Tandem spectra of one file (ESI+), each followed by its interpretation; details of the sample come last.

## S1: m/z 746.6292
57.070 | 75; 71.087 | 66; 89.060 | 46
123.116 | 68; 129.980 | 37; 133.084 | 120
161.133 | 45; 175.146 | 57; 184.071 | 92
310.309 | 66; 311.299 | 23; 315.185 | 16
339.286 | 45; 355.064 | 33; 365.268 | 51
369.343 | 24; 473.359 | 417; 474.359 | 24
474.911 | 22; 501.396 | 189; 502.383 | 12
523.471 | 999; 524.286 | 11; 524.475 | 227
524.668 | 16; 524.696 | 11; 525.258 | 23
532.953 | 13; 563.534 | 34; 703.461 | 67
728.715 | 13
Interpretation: By mass alone: 123.116 C9H15+, 57.070 C4H9+. Formula: undetermined. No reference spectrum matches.

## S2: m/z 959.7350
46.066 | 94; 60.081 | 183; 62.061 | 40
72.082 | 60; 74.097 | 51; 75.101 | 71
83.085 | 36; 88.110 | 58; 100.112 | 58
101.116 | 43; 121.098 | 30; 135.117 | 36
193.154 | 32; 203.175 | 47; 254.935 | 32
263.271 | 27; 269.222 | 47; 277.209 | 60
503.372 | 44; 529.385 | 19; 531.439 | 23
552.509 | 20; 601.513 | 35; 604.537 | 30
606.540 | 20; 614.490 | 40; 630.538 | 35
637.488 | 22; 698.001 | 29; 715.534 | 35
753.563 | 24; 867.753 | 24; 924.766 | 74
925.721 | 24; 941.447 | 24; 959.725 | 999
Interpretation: By mass alone: 135.117 C10H15+, 100.112 C6H14N+, 83.085 C6H11+, 74.097 C4H12N+, 60.081 C3H10N+, 46.066 C2H8N+. Formula: undetermined. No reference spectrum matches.

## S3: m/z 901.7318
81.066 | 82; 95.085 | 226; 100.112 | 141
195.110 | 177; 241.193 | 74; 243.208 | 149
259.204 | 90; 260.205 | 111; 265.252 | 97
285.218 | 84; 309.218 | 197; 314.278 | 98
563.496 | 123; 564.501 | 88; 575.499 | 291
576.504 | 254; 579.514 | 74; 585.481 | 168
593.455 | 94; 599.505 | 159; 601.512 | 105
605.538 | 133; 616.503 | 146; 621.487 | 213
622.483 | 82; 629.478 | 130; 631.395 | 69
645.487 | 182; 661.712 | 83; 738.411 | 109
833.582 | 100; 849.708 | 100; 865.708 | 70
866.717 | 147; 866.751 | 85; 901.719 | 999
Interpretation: By mass alone: 100.112 C6H14N+, 95.085 C7H11+. Formula: undetermined. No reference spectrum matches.

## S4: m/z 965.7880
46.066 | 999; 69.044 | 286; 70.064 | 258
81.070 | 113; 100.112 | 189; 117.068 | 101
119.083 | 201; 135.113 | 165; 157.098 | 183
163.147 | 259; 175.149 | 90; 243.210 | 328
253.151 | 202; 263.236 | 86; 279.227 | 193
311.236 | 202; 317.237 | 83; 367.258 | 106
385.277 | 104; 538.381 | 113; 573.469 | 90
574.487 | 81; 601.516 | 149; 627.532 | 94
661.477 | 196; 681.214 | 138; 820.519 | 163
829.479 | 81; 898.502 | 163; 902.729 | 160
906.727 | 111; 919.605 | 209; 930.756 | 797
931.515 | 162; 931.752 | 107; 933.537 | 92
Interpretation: Precursor loses H2O + NH3 to 930.756. By mass alone: 135.113 C5H15N2O2+, 100.112 C6H14N+, 81.070 C6H9+, 69.044 C3H5N2+, 46.066 C2H8N+. Formula: undetermined. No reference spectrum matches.

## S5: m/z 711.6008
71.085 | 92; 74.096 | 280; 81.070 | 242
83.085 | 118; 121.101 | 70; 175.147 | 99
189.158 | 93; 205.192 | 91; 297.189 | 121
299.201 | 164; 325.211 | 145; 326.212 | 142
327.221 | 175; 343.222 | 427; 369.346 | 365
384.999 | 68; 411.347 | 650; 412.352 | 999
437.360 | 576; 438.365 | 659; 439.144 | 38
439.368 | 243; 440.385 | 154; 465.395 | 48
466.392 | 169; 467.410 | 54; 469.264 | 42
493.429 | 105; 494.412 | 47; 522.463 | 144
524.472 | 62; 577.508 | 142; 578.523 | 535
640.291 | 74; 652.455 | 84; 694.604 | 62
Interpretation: By mass alone: 121.101 C9H13+, 83.085 C6H11+, 81.070 C6H9+, 74.096 C4H12N+, 71.085 C5H11+. Formula: undetermined. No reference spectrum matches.

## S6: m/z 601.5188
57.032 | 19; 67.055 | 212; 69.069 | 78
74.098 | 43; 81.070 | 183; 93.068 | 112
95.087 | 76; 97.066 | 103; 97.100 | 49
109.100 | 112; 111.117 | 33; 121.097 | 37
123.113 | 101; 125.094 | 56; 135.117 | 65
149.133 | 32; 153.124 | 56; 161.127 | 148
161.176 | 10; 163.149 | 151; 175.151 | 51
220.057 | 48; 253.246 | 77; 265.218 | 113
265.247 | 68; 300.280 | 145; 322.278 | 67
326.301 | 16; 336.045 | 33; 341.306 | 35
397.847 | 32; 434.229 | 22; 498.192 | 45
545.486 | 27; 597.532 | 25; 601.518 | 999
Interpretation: Tentative composition C39H69O4+.

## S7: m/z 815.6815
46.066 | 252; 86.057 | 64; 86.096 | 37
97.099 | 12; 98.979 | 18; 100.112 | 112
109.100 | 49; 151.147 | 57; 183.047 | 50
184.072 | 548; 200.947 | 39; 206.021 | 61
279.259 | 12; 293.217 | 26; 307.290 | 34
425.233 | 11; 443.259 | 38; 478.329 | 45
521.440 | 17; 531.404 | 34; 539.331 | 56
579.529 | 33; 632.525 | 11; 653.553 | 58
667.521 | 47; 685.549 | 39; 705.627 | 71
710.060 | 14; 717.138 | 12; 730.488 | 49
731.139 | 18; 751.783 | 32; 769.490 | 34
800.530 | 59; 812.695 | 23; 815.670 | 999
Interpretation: By mass alone: 109.100 C8H13+, 100.112 C6H14N+, 86.096 C5H12N+. Formula: undetermined. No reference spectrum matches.

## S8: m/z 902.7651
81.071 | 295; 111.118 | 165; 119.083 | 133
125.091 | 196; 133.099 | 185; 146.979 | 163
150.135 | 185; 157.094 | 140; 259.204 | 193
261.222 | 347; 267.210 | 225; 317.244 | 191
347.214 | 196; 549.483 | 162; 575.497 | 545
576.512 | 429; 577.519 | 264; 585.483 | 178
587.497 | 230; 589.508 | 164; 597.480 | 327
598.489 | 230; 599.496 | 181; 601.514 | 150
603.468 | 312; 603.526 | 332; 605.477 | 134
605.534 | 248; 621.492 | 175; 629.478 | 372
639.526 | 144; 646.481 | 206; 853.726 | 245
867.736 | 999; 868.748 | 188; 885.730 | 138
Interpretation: Formula: undetermined. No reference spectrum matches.

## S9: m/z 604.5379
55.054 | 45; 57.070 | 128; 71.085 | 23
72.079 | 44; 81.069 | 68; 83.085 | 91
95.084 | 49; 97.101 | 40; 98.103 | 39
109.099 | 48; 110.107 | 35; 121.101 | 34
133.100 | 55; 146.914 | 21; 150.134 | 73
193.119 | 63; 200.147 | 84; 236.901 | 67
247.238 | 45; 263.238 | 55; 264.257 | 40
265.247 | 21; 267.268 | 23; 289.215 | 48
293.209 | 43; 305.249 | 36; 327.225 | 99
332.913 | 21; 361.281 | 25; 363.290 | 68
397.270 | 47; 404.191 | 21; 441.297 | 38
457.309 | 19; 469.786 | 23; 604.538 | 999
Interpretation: By mass alone: 133.100 C10H13+, 121.101 C9H13+, 97.101 C7H13+, 83.085 C6H11+, 71.085 C5H11+, 57.070 C4H9+, 55.054 C4H7+. Formula: undetermined. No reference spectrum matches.

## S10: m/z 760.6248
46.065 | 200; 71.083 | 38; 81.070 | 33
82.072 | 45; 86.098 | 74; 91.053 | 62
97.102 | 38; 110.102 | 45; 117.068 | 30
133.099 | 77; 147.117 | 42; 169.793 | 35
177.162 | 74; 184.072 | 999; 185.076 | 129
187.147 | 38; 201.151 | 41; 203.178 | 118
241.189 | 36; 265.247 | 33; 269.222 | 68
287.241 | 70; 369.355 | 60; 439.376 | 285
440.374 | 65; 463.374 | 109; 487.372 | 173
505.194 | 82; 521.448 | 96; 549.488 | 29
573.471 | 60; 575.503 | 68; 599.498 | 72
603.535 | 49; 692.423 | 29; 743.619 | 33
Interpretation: By mass alone: 91.053 C7H7+, 46.065 C2H8N+. Formula: undetermined. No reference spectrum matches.

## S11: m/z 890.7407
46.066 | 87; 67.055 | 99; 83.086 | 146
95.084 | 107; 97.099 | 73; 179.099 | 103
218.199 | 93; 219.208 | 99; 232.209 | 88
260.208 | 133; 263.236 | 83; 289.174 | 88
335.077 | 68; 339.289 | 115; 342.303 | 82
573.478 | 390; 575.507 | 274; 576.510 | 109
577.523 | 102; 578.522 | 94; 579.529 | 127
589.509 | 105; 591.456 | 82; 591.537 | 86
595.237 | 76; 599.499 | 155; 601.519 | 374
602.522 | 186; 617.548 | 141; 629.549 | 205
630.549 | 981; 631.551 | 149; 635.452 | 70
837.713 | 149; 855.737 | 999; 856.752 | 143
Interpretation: Precursor loses H2S to 856.752. By mass alone: 83.086 C6H11+. Formula: undetermined. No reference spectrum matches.

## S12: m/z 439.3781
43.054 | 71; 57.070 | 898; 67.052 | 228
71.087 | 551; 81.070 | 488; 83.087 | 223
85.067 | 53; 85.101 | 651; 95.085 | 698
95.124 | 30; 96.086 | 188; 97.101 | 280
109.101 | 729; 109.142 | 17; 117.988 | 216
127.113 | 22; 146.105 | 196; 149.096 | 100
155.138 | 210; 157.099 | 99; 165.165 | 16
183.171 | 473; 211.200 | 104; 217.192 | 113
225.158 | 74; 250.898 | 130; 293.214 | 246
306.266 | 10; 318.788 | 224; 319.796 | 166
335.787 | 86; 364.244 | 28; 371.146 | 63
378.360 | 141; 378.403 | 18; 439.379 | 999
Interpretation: By mass alone: 149.096 C10H13O+, 109.101 C8H13+, 97.101 C7H13+, 95.085 C7H11+, 85.101 C6H13+, 81.070 C6H9+, 57.070 C4H9+, 43.054 C3H7+. Tentative formulas, best first: C27H51O4+ (score 0.45, explains 41%). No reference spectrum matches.

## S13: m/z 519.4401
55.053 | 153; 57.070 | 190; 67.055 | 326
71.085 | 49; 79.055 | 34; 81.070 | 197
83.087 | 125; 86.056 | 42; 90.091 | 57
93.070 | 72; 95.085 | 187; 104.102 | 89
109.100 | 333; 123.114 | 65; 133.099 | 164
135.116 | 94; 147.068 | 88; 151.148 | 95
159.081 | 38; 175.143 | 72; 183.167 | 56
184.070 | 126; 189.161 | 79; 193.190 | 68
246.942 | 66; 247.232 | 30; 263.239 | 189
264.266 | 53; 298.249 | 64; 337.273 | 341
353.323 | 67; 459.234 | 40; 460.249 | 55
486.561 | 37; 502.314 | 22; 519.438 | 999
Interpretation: By mass alone: 151.148 C11H19+, 109.100 C8H13+, 95.085 C7H11+, 93.070 C7H9+, 90.091 C4H12NO+, 81.070 C6H9+, 79.055 C6H7+, 71.085 C5H11+, 67.055 C5H7+, 57.070 C4H9+, 55.053 C4H7+. Formula: undetermined. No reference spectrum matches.

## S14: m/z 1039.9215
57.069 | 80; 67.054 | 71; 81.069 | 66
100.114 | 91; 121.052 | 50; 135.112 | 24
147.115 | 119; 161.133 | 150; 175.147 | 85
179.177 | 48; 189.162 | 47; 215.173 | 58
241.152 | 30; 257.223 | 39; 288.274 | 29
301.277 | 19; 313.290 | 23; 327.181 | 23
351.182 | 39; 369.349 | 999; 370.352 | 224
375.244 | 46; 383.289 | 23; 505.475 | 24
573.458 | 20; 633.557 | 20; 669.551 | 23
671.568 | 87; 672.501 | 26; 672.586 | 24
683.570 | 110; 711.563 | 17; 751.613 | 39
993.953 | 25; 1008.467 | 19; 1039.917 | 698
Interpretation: By mass alone: 161.133 C12H17+, 67.054 C5H7+. Formula: undetermined. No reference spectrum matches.

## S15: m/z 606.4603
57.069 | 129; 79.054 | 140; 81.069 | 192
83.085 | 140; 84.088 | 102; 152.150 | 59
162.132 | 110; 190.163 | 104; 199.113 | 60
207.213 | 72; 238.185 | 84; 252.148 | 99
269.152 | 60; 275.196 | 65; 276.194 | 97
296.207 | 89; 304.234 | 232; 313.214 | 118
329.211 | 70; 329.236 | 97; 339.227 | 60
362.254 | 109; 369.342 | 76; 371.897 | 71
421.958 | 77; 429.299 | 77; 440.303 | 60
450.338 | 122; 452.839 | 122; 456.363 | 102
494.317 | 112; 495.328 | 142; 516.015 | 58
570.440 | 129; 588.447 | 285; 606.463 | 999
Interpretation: Precursor loses 2 H2O to 570.440. By mass alone: 83.085 C6H11+, 79.054 C6H7+. Formula: undetermined. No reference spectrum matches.

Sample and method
Species: Homo sapiens
Mass spectrometer: 6545 Q-TOF LC/MS
Title: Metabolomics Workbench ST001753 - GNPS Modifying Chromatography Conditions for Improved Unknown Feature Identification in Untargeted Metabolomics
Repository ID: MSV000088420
